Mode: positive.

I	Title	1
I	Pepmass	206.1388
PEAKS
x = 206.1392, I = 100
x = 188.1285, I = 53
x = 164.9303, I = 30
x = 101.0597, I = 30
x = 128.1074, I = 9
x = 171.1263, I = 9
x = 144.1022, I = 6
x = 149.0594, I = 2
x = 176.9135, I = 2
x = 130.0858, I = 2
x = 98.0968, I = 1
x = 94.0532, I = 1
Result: Likely formula C9H19NO4 ([M+H]+, ion C9H20NO4+). Elutes at 211 s.
Annotated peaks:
  206.1392 = C9H20NO4+ (precursor)
  188.1285 = C9H18NO3+ loss of H2O
  144.1022 = C7H14NO2+ loss of C2H6O2
  128.1074 = C7H14NO+ loss of C2H6O3
  101.0597 = C5H9O2+
Structure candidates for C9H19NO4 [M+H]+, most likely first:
  2-(hydroxymethyl)-6-propylpiperidine-3,4,5-triol, CCCC1NC(CO)C(O)C(O)C1O 0.16
  Dexpanthenol, CC(C)(CO)C(O)C(=O)NCCCO 0.04
  2-propylazepane-3,4,5,6-tetrol, CCCC1NCC(O)C(O)C(O)C1O 0.04
  other 0.76

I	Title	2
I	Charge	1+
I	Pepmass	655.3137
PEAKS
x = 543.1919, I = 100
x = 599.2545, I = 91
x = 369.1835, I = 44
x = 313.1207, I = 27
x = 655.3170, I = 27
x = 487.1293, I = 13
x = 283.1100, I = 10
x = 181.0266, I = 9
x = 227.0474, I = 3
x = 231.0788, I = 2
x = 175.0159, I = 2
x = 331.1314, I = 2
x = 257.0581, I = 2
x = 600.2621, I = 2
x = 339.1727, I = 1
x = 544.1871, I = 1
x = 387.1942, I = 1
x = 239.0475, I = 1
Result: Losses from the precursor: C4H8 to 599.2545. Tentative formulas, best first: C40H44N2NaO5+ 0.39. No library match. Elutes at 180 s.

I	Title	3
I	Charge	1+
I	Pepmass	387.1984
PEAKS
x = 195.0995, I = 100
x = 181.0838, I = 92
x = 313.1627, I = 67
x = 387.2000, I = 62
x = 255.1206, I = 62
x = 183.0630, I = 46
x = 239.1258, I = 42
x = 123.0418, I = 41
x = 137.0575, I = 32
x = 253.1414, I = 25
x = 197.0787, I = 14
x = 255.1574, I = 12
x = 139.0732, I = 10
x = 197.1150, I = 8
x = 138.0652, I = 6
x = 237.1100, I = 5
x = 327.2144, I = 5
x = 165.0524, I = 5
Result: Likely formula C17H32O8 ([M+Na]+, ion C17H32NaO8+). Elutes at 197 s.
Annotated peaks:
  387.2000 = C17H32NaO8+ (precursor)
  313.1627 = C14H26NaO6+ loss of C3H6O2
  255.1574 = C12H24NaO4+
  255.1206 = C11H20NaO5+
  253.1414 = C12H22NaO4+
  239.1258 = C11H20NaO4+
  237.1100 = C11H18NaO4+
  197.1150 = C9H18NaO3+
  197.0787 = C8H14NaO4+
  195.0995 = C9H16NaO3+
  183.0630 = C7H12NaO4+
  181.0838 = C8H14NaO3+
  165.0524 = C7H10NaO3+
  139.0732 = C6H12NaO2+
  137.0575 = C6H10NaO2+
  123.0418 = C5H8NaO2+

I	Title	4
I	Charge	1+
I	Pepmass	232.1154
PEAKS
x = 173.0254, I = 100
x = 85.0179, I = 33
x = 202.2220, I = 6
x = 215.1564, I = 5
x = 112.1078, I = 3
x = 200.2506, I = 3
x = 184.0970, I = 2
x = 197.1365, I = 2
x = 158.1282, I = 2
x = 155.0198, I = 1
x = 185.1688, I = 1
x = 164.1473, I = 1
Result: Tentative composition C8H19NNaO5+. This ion alone may not settle the call. Some main peaks are unassigned, so the spectrum may be mixed. Elutes at 200 s.

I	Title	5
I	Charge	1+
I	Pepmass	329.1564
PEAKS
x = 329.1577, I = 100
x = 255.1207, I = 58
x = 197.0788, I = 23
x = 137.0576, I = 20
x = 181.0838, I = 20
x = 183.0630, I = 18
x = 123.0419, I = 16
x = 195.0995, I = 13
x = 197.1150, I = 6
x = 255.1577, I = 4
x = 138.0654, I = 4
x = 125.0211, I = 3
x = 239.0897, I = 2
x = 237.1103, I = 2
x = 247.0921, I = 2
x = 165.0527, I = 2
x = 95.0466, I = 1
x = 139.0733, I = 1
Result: Tentative formulas, best first: C14H26NaO7+ 0.16. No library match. Elutes at 196 s.

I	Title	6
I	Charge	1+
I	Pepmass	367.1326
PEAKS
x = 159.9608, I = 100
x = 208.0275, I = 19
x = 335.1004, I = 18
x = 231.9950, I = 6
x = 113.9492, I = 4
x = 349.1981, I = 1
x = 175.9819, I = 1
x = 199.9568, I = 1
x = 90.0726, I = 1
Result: The ion is C17H23N2O5S+. A better scan would help confirm this. Some main peaks are unassigned, so the spectrum may be mixed. Elutes at 221 s.

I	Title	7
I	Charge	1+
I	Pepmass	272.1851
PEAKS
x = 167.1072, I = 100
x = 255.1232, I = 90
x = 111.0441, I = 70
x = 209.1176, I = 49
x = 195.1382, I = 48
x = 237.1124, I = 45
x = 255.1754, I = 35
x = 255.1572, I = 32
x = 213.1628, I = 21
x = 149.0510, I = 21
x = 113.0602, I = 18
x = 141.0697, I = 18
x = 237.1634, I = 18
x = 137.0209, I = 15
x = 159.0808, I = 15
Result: Tentative composition C14H26NO4+. Elutes at 192 s.
Annotated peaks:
  209.1176 = C12H17O3+ loss of C2H9NO
  195.1382 = C12H19O2+ loss of C2H7NO2
  167.1072 = C10H15O2+
  159.0808 = C11H11O+
  141.0697 = C11H9+
  113.0602 = C6H9O2+
  111.0441 = C6H7O2+

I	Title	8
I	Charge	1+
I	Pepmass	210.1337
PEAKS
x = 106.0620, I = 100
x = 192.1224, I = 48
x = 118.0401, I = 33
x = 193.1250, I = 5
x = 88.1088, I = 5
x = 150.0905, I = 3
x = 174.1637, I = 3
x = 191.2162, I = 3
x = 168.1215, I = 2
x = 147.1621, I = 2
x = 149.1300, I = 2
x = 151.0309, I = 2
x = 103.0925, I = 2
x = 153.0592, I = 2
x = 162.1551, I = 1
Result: [M+H]+ of C8H19NO5; best candidate, uncertain: bis-tris, OCCN(CCO)C(CO)(CO)CO. A better scan would help confirm this. Elutes at 207 s.
Annotated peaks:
  192.1224 = C8H18NO4+ loss of H2O
Structure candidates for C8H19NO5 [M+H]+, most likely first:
  bis-tris, OCCN(CCO)C(CO)(CO)CO 0.55
  other 0.45

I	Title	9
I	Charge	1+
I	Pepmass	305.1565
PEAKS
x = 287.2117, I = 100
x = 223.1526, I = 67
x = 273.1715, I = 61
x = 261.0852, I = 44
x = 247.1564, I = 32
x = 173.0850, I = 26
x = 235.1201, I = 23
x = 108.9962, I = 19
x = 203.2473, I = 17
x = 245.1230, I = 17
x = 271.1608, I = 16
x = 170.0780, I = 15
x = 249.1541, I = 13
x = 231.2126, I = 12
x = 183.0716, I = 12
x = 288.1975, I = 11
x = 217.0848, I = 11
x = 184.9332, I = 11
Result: Tentative composition C12H26NaO7+. This ion alone may not settle the call. Some main peaks are unassigned, so the spectrum may be mixed. Elutes at 196 s.

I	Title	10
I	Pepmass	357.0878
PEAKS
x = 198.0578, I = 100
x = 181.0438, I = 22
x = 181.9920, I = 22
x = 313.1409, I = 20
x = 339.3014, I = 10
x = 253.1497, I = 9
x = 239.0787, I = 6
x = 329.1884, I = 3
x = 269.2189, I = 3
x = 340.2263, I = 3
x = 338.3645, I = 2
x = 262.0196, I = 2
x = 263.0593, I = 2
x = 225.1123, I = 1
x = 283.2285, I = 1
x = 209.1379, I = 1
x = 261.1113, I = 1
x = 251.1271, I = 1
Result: [M+Na]+ of C16H18N2O4S; a weak lead is Penicillin G, CC1(C)SC2C(NC(=O)Cc3ccccc3)C(=O)N2C1C(=O)O or something close to it. Elutes at 230 s.
Annotated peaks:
  239.0787 = C12H12N2NaO2+
  198.0578 = C9H12NO2S+
  181.0438 = C8H9N2OS+
Structure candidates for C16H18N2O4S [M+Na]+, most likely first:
  Penicillin G, CC1(C)SC2C(NC(=O)Cc3ccccc3)C(=O)N2C1C(=O)O 0.67
  other 0.33

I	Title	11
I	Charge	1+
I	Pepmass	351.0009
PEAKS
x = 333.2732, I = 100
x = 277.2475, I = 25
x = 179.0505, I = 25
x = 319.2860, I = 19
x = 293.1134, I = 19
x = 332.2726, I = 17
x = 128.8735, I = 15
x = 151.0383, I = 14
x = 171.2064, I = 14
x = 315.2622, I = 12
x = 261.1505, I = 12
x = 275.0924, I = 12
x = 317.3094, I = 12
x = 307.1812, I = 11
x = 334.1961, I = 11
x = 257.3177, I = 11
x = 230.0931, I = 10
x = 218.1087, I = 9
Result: Likely salt cluster ion: C8H12O8Na5+. A better scan would help confirm this. Elutes at 204 s.

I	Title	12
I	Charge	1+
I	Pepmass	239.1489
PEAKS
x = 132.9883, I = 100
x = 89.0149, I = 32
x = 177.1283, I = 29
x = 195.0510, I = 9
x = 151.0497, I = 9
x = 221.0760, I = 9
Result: The ion is C10H23O6+. A better scan would help confirm this. Some main peaks are unassigned, so the spectrum may be mixed. Elutes at 233 s.

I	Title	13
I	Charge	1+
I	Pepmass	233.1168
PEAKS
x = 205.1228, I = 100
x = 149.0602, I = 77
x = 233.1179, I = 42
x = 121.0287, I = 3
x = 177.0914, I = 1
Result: [M+H-H2O]+ of C14H18O4; a weak lead is 5-(4-ethoxyphenyl)-3-methyl-5-oxopentanoic acid, CCOc1ccc(C(=O)CC(C)CC(=O)O)cc1 or something close to it. Class: Organooxygen compounds. Elutes at 191 s.
Annotated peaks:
  233.1179 = C14H17O3+ (precursor)
  205.1228 = C13H17O2+ loss of CO
  149.0602 = C9H9O2+ loss of C5H8O
Structure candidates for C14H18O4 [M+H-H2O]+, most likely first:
  5-(4-ethoxyphenyl)-3-methyl-5-oxopentanoic acid, CCOc1ccc(C(=O)CC(C)CC(=O)O)cc1 0.29
  other 0.71

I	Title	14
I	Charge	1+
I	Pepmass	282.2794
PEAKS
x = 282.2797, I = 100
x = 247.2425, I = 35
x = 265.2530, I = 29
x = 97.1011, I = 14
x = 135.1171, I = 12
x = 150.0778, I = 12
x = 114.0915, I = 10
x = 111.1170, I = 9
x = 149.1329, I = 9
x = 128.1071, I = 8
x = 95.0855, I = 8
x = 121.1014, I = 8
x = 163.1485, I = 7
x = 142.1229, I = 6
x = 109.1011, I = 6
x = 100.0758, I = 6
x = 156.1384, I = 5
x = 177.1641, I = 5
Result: Tentatively the lipid FA 18:1 amide (C18H35NO, [M+H]+). Elutes at 216 s.
Annotated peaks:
  282.2797 = C18H36NO+ (precursor)
  265.2530 = C18H33O+ loss of NH3
  247.2425 = C18H31+ loss of H2O + NH3
  156.1384 = C9H18NO+
  149.1329 = C11H17+
  142.1229 = C8H16NO+
  135.1171 = C10H15+
  128.1071 = C7H14NO+
  121.1014 = C9H13+
  114.0915 = C6H12NO+
  111.1170 = C8H15+
  109.1011 = C8H13+
  100.0758 = C5H10NO+
  97.1011 = C7H13+
  95.0855 = C7H11+

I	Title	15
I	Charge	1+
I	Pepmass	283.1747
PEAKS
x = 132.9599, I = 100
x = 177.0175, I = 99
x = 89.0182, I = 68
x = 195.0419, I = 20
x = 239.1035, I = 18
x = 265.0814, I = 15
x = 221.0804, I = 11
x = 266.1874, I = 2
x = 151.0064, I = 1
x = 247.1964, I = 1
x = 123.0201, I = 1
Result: The ion is C12H27O7+. A better scan would help confirm this. Some main peaks are unassigned, so the spectrum may be mixed. Elutes at 184 s.

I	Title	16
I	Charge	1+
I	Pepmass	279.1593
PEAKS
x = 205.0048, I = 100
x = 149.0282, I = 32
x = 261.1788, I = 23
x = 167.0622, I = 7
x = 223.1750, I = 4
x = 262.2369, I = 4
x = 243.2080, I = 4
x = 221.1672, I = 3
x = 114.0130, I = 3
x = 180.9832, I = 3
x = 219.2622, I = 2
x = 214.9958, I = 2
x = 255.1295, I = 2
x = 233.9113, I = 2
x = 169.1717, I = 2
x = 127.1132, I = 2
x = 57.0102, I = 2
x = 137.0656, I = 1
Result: Tentative composition C16H23O4+. A better scan would help confirm this. Some main peaks are unassigned, so the spectrum may be mixed. Elutes at 219 s.

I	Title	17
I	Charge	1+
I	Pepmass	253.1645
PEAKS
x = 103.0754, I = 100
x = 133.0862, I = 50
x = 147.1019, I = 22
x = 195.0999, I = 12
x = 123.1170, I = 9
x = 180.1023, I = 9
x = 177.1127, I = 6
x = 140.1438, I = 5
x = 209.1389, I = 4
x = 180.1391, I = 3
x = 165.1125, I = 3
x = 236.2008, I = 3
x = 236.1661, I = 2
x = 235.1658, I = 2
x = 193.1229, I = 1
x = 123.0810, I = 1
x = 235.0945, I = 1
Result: [M+H]+ of C11H24O6; best candidate, uncertain: 2,5,8,11,14-Pentaoxahexadecan-16-ol, COCCOCCOCCOCCOCCO. Elutes at 230 s.
Annotated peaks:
  177.1127 = C8H17O4+ loss of C3H8O2
  147.1019 = C7H15O3+
  133.0862 = C6H13O3+
  123.1170 = C9H15+
  103.0754 = C5H11O2+
Structure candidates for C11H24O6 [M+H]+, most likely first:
  2,5,8,11,14-Pentaoxahexadecan-16-ol, COCCOCCOCCOCCOCCO 0.61
  other 0.39

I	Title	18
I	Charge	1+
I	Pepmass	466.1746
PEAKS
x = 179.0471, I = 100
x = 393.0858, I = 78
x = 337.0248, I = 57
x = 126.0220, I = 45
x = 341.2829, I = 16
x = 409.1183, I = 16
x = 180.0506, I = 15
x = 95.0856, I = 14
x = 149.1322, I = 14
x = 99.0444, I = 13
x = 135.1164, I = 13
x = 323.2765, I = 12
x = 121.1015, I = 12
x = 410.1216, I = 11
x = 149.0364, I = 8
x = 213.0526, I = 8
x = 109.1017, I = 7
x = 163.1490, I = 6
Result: Fragments with one fitting formula: 163.1490 C12H19+, 149.1322 C11H17+, 135.1164 C10H15+, 121.1015 C9H13+, 109.1017 C8H13+, 99.0444 C5H7O2+, 95.0856 C7H11+. No formula scored well. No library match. Elutes at 187 s.

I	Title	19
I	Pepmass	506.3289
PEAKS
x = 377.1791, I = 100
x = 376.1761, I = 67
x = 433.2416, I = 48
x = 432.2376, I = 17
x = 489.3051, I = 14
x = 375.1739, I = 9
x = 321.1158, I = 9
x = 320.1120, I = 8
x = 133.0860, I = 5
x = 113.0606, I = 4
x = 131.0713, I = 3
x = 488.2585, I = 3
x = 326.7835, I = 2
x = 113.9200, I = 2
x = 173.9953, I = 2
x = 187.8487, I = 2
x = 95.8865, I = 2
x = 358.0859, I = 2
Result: Tentative composition C29H47NO4P+. What was isolated is the M+2 isotope of that ion. Elutes at 174 s.

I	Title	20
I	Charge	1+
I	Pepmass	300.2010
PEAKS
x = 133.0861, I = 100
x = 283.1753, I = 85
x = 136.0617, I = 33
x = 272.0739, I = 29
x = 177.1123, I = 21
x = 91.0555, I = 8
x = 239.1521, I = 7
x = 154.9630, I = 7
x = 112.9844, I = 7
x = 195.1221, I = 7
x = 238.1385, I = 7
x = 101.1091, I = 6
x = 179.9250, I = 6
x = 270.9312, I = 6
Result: Hexaethylene glycol, OCCOCCOCCOCCOCCOCCO; C12H26O7, [M+NH4]+. No standard was run. Class: Organooxygen compounds. A better scan would help confirm this. Elutes at 178 s.
Annotated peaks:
  283.1753 = C12H27O7+ loss of NH3
  195.1221 = C8H19O5+ (piece *OCCOCCOCCOCCO)
  133.0861 = C6H13O3+ (piece *CCOCCOCCO)
Structure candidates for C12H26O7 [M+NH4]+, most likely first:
  Hexaethylene glycol, OCCOCCOCCOCCOCCOCCO 0.90
  other 0.10

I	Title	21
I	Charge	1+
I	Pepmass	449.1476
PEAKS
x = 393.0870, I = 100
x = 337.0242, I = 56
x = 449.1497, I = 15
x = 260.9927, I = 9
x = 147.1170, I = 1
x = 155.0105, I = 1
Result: Tentative composition C19H31O8P2+. A better scan would help confirm this. Elutes at 176 s.
Annotated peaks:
  449.1497 = C19H31O8P2+ (precursor)
  393.0870 = C15H23O8P2+ loss of C4H8
  337.0242 = C11H15O8P2+
  260.9927 = C5H11O8P2+
Structure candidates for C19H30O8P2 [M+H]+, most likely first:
  CC(C)(C)c1ccc(OP2(=O)OCC3(COP(=O)(O)OC3)CO2)c(C(C)(C)C)c1 0.32
  other 0.68

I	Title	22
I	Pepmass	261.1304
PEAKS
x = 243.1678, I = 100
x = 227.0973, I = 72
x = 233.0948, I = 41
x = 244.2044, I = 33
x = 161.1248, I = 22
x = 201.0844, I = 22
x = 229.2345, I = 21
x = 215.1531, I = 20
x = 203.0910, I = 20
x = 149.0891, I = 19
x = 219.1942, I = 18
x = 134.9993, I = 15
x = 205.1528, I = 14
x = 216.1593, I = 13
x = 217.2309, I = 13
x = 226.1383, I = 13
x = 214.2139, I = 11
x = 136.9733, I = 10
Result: Tentative composition C10H22NaO6+. This ion alone may not settle the call. Some main peaks are unassigned, so the spectrum may be mixed. Elutes at 194 s.

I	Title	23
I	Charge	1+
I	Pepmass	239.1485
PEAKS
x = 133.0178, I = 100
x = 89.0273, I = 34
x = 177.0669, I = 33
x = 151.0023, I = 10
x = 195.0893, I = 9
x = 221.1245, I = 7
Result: The ion is C10H23O6+. A better scan would help confirm this. Some main peaks are unassigned, so the spectrum may be mixed. Elutes at 172 s.

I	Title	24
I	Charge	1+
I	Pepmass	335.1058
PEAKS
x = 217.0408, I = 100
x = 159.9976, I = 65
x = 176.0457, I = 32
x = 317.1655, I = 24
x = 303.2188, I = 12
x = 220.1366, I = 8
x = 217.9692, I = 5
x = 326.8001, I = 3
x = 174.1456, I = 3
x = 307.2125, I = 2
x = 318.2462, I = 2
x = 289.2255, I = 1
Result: Likely Penicillin G, CC1(C)SC2C(NC(=O)Cc3ccccc3)C(=O)N2C1C(=O)O or a close isomer (C16H18N2O4S, [M+H]+). Class: Peptidomimetics. A better scan would help confirm this. Elutes at 226 s.
Structure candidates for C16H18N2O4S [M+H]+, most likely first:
  Penicillin G, CC1(C)SC2C(NC(=O)Cc3ccccc3)C(=O)N2C1C(=O)O 0.86
  other 0.14

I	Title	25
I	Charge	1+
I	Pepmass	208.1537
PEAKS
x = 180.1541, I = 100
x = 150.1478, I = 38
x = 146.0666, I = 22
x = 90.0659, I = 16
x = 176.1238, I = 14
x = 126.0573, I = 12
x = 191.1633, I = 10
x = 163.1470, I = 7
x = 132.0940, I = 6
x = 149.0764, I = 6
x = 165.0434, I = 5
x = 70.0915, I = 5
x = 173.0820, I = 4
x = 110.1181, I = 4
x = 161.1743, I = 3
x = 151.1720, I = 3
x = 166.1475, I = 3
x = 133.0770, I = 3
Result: Tentative composition C9H22NO4+. A better scan would help confirm this. Some main peaks are unassigned, so the spectrum may be mixed. Elutes at 182 s.

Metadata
Sample origin: Homo sapiens
Mass spectrometer: LTQ Orbitrap Velos
Study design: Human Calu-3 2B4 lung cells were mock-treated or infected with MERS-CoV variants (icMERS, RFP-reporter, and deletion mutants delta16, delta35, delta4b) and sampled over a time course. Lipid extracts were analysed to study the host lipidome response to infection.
Sample: time: 7 hours; material: Calu-3 2B4 cells; treatment: icMERS-CoV infection; method: lipidomics, positive mode
Study: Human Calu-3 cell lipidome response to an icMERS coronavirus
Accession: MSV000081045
